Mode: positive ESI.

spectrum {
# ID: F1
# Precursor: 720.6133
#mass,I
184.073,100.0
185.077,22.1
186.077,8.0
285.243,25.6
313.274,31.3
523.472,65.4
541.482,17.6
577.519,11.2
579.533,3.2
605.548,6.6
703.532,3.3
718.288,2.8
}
Candidate ion formulas, none certain: C42H83NNaO6+ (88% of fragment height). Retention time: 390 s.

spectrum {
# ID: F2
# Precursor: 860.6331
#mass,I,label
59.062,1.2,
184.073,4.1,C5H15NO4P+
339.297,1.1,
640.620,3.9,
661.604,1.7,
675.632,100.0,C44H83O4+
802.664,1.3,
860.641,30.7,C47H91NO10P+ (precursor)
}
The ion is C47H91NO10P+. Likely class: Glycerophospholipids. This scan alone may not settle the call. Confidence 0.93. Retention time: 472 s.

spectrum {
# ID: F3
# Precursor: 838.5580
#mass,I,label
651.523,2.1,
652.534,2.3,
653.549,96.9,
697.518,20.3,C40H74O7P+
838.557,100.0,C46H81NO10P+ (precursor)
}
Tentative composition C46H81NO10P+. Confidence 0.78. Retention time: 365 s.

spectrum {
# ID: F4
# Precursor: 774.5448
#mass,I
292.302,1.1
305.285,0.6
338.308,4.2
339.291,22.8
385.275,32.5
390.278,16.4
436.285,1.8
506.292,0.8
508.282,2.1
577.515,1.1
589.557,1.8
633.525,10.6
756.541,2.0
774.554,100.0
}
Precursor loses C2H8NO4P to 633.525. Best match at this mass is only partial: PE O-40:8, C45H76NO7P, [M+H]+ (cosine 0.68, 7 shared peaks). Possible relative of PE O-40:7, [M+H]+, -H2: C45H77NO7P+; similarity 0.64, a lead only. Retention time: 403 s.

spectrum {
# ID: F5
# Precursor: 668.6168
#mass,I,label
283.265,12.2,C18H35O2+
311.293,12.9,C20H39O2+
668.617,100.0,C41H82NO5+ (precursor)
}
Tentative composition C41H82NO5+. This scan alone may not settle the call. Confidence 0.67. Retention time: 427 s.

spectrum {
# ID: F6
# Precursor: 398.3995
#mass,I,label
58.068,3.4,
280.294,3.2,
280.306,1.1,
282.316,8.5,C19H40N+
296.335,6.5,
298.314,10.0,
324.328,52.9,C21H42NO+ (C4H10O lost)
328.334,2.3,
338.362,1.7,
338.388,7.3,
339.382,22.1,
342.341,13.0,
366.371,2.4,C24H48NO+ (CH4O lost)
380.374,0.6,
380.421,0.6,
398.398,100.0,C25H52NO2+ (precursor)
}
Tentative composition C25H52NO2+. Confidence 0.82. Retention time: 411 s.

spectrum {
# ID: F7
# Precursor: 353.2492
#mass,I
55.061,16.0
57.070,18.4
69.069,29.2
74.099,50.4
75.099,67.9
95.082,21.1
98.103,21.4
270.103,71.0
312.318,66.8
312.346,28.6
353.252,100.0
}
By mass alone: 69.069 C5H9+, 57.070 C4H9+. Retention time: 335 s.

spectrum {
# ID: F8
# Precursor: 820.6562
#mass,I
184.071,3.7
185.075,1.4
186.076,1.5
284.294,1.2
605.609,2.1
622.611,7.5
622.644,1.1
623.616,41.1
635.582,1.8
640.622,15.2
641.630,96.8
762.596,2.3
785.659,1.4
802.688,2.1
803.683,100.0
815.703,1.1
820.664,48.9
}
The ion is C47H92NNaO6P+. Another ion of the same compound would help confirm this. Retention time: 474 s.

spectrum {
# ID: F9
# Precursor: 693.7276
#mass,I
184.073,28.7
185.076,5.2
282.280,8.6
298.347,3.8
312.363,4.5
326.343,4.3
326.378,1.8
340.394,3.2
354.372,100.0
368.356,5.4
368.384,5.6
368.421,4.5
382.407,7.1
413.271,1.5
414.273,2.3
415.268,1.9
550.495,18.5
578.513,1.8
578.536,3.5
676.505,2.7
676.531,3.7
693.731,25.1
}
Candidate ion formulas, none certain: C45H93N2O2+ (42% of fragment height). Retention time: 338 s.

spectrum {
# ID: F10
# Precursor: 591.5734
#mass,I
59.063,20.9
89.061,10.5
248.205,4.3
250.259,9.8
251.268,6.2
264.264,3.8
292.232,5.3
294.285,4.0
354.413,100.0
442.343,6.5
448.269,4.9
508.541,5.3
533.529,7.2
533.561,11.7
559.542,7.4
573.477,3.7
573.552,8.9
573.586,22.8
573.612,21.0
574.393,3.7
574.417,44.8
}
Tentative composition C39H75O3+. Another ion of the same compound would help confirm this. Retention time: 498 s.

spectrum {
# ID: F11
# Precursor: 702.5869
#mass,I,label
256.263,3.1,
266.285,2.8,
284.294,6.8,C18H38NO+
302.308,3.6,
504.521,2.2,
522.526,71.2,C34H68NO2+
540.538,100.0,C34H70NO3+
684.568,2.2,
702.587,64.3,C40H80NO8+ (precursor)
}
Likely the lipid HexCer 34:0;O2 (C40H79NO8, [M+H]+). Confidence 0.75. Retention time: 384 s.

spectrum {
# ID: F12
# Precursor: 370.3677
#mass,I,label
57.073,2.9,
58.069,8.8,
71.089,2.7,
123.115,2.2,
200.232,2.6,
282.316,2.2,
310.346,100.0,C21H44N+ (C2H4O2 lost)
352.364,1.9,
352.396,3.1,
370.366,88.0,C23H48NO2+ (precursor)
}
Tentative composition C23H48NO2+. Confidence 0.63. Retention time: 383 s.
Chance of each structure for C23H47NO2 [M+H]+: 3-(icosylamino)propanoic acid, CCCCCCCCCCCCCCCCCCCCNCCC(=O)O (0.11) | other (0.89)

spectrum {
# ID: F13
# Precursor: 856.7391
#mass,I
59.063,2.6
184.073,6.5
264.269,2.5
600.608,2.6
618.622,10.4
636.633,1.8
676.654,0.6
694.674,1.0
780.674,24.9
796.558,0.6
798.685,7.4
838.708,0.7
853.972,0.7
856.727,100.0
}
Tentative composition C54H98NO6+. This scan alone may not settle the call. Retention time: 487 s.

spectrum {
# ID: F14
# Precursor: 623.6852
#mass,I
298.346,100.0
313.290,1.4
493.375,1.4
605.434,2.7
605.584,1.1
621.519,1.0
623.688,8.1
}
Candidate ion formulas, none certain: C41H87N2O+ (70% of fragment height). Retention time: 344 s.

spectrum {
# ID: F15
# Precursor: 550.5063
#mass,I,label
57.071,1.9,
71.087,1.9,
85.102,2.0,
113.132,1.1,
117.091,2.1,
141.165,0.9,
155.177,0.9,
225.258,2.0,
241.255,1.1,
283.298,6.3,C19H39O+
341.343,10.8,
365.178,1.5,
399.388,2.5,
421.246,1.2,
476.304,2.0,
477.306,7.3,
492.479,2.1,
531.769,1.1,
533.478,68.9,C31H65O6+ (NH3 lost)
533.537,1.2,
548.772,0.9,
550.503,100.0,C31H68NO6+ (precursor)
}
Ion C31H68NO6+, likely [M+NH4]+ of C31H64O6; structure open. Likely class: Organooxygen compounds. Confidence 0.89. Retention time: 340 s.
Chance of each structure for C31H64O6 [M+NH4]+: CCCCCCCCCCCCCCCCOCC(C)OCC(C)OCC(C)OCC(C)OCC(C)O (in silico) (0.18) | CCCCCCCCCCCCCCCCOC(C)COC(C)COC(C)COC(C)COC(C)CO (in silico) (0.05) | other (0.77)

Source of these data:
Species: Mus musculus
Strain: C57BL/6
Treatment: high-fat diet, diet reversed to control
Time: 24 weeks of age
Material: sciatic nerve
Data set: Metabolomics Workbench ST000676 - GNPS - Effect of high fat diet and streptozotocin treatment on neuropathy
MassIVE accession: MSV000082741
